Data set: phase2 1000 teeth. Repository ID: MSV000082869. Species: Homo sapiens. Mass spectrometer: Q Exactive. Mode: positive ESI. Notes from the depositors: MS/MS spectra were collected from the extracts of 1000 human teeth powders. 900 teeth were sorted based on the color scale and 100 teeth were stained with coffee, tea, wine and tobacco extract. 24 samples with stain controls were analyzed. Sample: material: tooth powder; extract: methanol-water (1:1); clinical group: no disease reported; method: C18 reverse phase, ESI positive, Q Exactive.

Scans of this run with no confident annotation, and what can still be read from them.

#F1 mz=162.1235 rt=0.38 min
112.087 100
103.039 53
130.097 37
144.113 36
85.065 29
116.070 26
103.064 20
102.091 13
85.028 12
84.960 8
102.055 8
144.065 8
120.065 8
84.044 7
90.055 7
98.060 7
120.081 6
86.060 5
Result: Ion C6H16N3O2+, likely [M+H]+ of C6H15N3O2; structure open.
Peak assignments: 144.113 = C6H14N3O+ (H2O lost) | 130.097 = C5H12N3O+ (CH4O lost) | 116.070 = C5H10NO2+ (CH6N2 lost) | 112.087 = C5H10N3+ (CH6O2 lost) | 102.091 = C5H12NO+ (CH4N2O lost) | 102.055 = C4H8NO2+ (C2H8N2 lost) | 98.060 = C5H8NO+ (CH8N2O lost) | 90.055 = C3H8NO2+ (C3H8N2 lost) | 86.060 = C4H8NO+ (C2H8N2O lost) | 85.065 = C5H9O+ (CH7N3O lost) | 85.028 = C4H5O2+ (C2H11N3 lost) | 84.044 = C4H6NO+ (C2H10N2O lost)

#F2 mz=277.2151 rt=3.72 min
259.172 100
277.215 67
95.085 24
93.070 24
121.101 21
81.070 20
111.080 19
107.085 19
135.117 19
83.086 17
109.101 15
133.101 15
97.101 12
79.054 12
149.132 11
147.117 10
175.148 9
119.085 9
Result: Ion formula C18H29O2+; adduct and structure open.
Peak assignments: 277.215 = C18H29O2+ precursor | 175.148 = C13H19+ (C5H10O2 lost) | 149.132 = C11H17+ (C7H12O2 lost) | 147.117 = C11H15+ (C7H14O2 lost) | 135.117 = C10H15+ (C8H14O2 lost) | 133.101 = C10H13+ (C8H16O2 lost) | 121.101 = C9H13+ (C9H16O2 lost) | 119.085 = C9H11+ (C9H18O2 lost) | 111.080 = C7H11O+ (C11H18O lost) | 109.101 = C8H13+ (C10H16O2 lost) | 107.085 = C8H11+ (C10H18O2 lost) | 97.101 = C7H13+ (C11H16O2 lost) | 95.085 = C7H11+ (C11H18O2 lost) | 93.070 = C7H9+ (C11H20O2 lost) | 83.086 = C6H11+ (C12H18O2 lost) | 81.070 = C6H9+ (C12H20O2 lost) | 79.054 = C6H7+ (C12H22O2 lost)

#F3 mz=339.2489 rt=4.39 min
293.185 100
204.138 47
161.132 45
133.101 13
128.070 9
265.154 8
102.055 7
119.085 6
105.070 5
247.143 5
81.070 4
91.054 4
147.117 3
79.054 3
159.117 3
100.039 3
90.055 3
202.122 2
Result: Ion formula C18H36NaO4+; adduct and structure open. This ion alone may not settle the call. Much of the strong signal is not assigned to this ion.

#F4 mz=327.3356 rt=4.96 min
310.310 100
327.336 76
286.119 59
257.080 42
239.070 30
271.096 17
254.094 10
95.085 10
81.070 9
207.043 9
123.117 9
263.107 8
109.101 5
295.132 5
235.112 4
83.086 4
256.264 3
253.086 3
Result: Ion C20H43N2O+, likely [M+H]+ of C20H42N2O; structure open.

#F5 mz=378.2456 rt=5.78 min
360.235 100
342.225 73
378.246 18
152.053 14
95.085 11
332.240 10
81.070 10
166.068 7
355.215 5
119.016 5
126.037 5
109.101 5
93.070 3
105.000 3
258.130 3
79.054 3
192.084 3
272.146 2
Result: Best ion formula, uncertain: C22H36NO2S+.
Peak assignments: 378.246 = C22H36NO2S+ precursor | 360.235 = C22H34NOS+ (H2O lost) | 342.225 = C22H32NS+ (2 H2O lost) | 332.240 = C21H34NS+ (CH2O2 lost) | 166.068 = C9H12NS+ | 152.053 = C8H10NS+ | 126.037 = C6H8NS+ | 119.016 = C4H7O2S+ | 109.101 = C8H13+ | 95.085 = C7H11+ | 81.070 = C6H9+

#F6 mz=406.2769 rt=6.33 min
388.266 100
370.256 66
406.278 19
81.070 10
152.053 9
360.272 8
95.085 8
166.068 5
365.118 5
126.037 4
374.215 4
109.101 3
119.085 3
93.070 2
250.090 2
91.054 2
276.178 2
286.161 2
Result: Best ion formula, uncertain: C24H40NO2S+.
Peak assignments: 406.278 = C24H40NO2S+ precursor | 388.266 = C24H38NOS+ (H2O lost) | 370.256 = C24H36NS+ (2 H2O lost) | 360.272 = C23H38NS+ (CH2O2 lost) | 166.068 = C9H12NS+ | 152.053 = C8H10NS+ | 126.037 = C6H8NS+ | 95.085 = C7H11+ | 81.070 = C6H9+

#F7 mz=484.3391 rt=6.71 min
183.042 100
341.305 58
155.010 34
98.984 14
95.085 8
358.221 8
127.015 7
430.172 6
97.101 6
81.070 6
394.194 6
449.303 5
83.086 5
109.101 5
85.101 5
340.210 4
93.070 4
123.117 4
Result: Ion C23H51NO7P+, likely [M+NH4]+ of C23H47O7P; structure open.
Structure candidates for C23H47O7P [M+NH4]+, most likely first: CCCCCCCCCCCCCCCCCC(=O)OCC(O)COP(=O)(O)OCC (in silico) 0.20 | none of these 0.80
Peak assignments: 449.303 = C23H46O6P+ (H2O + NH3 lost) | 341.305 = C21H41O3+ (C2H10NO4P lost) | 183.042 = C5H12O5P+ | 155.010 = C3H8O5P+ | 127.015 = C2H8O4P+ | 109.101 = C8H13+ | 98.984 = H4O4P+ | 97.101 = C7H13+ | 95.085 = C7H11+ | 85.101 = C6H13+ | 83.086 = C6H11+ | 81.070 = C6H9+

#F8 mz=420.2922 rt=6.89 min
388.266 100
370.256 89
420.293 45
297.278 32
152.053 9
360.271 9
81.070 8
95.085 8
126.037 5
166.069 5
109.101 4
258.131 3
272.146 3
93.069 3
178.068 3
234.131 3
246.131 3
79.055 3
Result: Tentative formulas, best first: C25H42NO2S+, score 0.89. If right, neutral C25H41NO2S, [M+H]+. If C25H42NO2S+: fragment formulas: 388.266 C24H38NOS+, 370.256 C24H36NS+, 360.271 C23H38NS+, 297.278 C19H37O2+, 166.069 C9H12NS+, 152.053 C8H10NS+, 126.037 C6H8NS+, 95.085 C7H11+, 81.070 C6H9+. Precursor loses CH4O to 388.266.

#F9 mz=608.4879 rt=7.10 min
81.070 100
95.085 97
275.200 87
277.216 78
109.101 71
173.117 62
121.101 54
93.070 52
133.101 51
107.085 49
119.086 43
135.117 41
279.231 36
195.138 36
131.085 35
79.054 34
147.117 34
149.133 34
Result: Best ion formula, uncertain: C36H66NO6+.
Peak assignments: 279.231 = C18H31O2+ | 277.216 = C18H29O2+ | 275.200 = C18H27O2+ | 195.138 = C12H19O2+ | 173.117 = C9H17O3+ | 149.133 = C11H17+ | 147.117 = C11H15+ | 135.117 = C10H15+ | 133.101 = C10H13+ | 131.085 = C10H11+ | 121.101 = C9H13+ | 119.086 = C9H11+ | 109.101 = C8H13+ | 107.085 = C8H11+ | 95.085 = C7H11+ | 93.070 = C7H9+ | 81.070 = C6H9+ | 79.054 = C6H7+

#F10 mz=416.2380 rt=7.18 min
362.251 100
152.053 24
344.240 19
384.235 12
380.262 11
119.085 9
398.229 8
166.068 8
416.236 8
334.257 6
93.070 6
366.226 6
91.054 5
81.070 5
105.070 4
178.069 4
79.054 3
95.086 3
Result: Precursor loses HCl to 380.262. Low-mass fragments fit 119.085 C9H11+, 93.070 C7H9+, 91.054 C7H7+.

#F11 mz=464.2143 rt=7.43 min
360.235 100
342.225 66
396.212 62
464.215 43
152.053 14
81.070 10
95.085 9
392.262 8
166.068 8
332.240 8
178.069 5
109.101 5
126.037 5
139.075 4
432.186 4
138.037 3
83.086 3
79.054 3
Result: Low-mass fragments fit 95.085 C7H11+, 81.070 C6H9+.

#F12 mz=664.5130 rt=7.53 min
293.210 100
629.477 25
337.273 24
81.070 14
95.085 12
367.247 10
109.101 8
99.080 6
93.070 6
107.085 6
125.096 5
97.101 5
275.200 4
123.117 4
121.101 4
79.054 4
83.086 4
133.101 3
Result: Best ion formula, uncertain: C39H70NO7+.
Peak assignments: 629.477 = C39H65O6+ (H2O + NH3 lost) | 367.247 = C21H35O5+ | 337.273 = C21H37O3+ | 293.210 = C18H29O3+ | 275.200 = C18H27O2+ | 125.096 = C8H13O+ | 123.117 = C9H15+ | 109.101 = C8H13+ | 107.085 = C8H11+ | 99.080 = C6H11O+ | 97.101 = C7H13+ | 95.085 = C7H11+ | 93.070 = C7H9+ | 81.070 = C6H9+

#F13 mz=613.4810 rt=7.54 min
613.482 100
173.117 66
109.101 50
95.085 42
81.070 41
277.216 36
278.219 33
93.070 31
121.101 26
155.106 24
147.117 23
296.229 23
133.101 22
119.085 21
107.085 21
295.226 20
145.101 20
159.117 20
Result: Best ion formula, uncertain: C39H65O5+.
Peak assignments: 613.482 = C39H65O5+ precursor | 295.226 = C18H31O3+ | 277.216 = C18H29O2+ | 173.117 = C9H17O3+ | 159.117 = C12H15+ | 155.106 = C9H15O2+ | 147.117 = C11H15+ | 145.101 = C11H13+ | 133.101 = C10H13+ | 121.101 = C9H13+ | 119.085 = C9H11+ | 109.101 = C8H13+ | 107.085 = C8H11+ | 95.085 = C7H11+ | 93.070 = C7H9+ | 81.070 = C6H9+

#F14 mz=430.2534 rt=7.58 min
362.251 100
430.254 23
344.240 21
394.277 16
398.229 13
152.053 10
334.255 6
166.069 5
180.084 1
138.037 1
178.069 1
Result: Tentative formulas, best first: C23H41ClNO2S+, score 0.24. Precursor loses CH4O to 398.229, HCl to 394.277.

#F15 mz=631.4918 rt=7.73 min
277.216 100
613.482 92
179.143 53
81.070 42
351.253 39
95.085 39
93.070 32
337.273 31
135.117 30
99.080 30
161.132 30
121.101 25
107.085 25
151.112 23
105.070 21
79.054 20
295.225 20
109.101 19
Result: Best ion formula, uncertain: C39H67O6+.
Peak assignments: 613.482 = C39H65O5+ (H2O lost) | 351.253 = C21H35O4+ | 337.273 = C21H37O3+ | 295.225 = C18H31O3+ | 277.216 = C18H29O2+ | 179.143 = C12H19O+ | 161.132 = C12H17+ | 151.112 = C10H15O+ | 135.117 = C10H15+ | 121.101 = C9H13+ | 109.101 = C8H13+ | 107.085 = C8H11+ | 105.070 = C8H9+ | 99.080 = C6H11O+ | 95.085 = C7H11+ | 93.070 = C7H9+ | 81.070 = C6H9+ | 79.054 = C6H7+

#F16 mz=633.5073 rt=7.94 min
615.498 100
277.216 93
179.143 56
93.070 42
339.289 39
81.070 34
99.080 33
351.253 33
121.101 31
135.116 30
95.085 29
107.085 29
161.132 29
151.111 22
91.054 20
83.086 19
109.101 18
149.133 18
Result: Best ion formula, uncertain: C39H69O6+.
Peak assignments: 615.498 = C39H67O5+ (H2O lost) | 351.253 = C21H35O4+ | 339.289 = C21H39O3+ | 277.216 = C18H29O2+ | 179.143 = C12H19O+ | 161.132 = C12H17+ | 151.111 = C10H15O+ | 149.133 = C11H17+ | 135.116 = C10H15+ | 121.101 = C9H13+ | 109.101 = C8H13+ | 107.085 = C8H11+ | 99.080 = C6H11O+ | 95.085 = C7H11+ | 93.070 = C7H9+ | 91.054 = C7H7+ | 83.086 = C6H11+ | 81.070 = C6H9+

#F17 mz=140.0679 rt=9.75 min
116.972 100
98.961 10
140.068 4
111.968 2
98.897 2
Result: Reads as inorganic or metal-containing ion.
